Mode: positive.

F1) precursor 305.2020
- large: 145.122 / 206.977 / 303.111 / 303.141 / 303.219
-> Ion formula probably C21H25N2+. It comes off at 625 s.

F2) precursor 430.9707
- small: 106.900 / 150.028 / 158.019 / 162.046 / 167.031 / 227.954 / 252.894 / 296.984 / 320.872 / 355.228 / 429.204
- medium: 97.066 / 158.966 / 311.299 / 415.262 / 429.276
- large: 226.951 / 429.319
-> Likely inorganic or metal-containing ion. A better scan would help confirm this. It comes off at 667 s.

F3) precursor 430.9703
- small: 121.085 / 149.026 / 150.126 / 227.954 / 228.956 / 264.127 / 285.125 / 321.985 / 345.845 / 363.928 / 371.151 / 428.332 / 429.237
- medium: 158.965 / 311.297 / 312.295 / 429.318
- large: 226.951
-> Likely inorganic or metal-containing ion. A better scan would help confirm this. It comes off at 731 s.

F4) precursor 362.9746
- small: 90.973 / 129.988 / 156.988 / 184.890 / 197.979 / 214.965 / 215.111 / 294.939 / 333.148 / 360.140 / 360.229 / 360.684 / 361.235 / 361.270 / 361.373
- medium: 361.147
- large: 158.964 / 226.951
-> Likely inorganic or metal-containing ion. It comes off at 724 s.

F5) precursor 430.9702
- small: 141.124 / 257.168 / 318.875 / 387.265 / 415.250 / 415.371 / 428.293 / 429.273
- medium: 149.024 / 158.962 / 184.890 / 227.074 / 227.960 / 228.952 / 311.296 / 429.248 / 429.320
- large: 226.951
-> Likely inorganic or metal-containing ion. A better scan would help confirm this. It comes off at 668 s.

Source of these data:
Species: Cyanobacteria
Mass spectrometer: maXis
Preparation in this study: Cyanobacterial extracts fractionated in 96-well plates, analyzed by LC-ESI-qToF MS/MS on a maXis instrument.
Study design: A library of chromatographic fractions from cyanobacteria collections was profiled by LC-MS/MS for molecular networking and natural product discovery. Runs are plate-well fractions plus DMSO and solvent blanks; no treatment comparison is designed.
Sample: method: LC-ESI-qToF MS/MS, maXis
Title: Cyanobacteria
Accession: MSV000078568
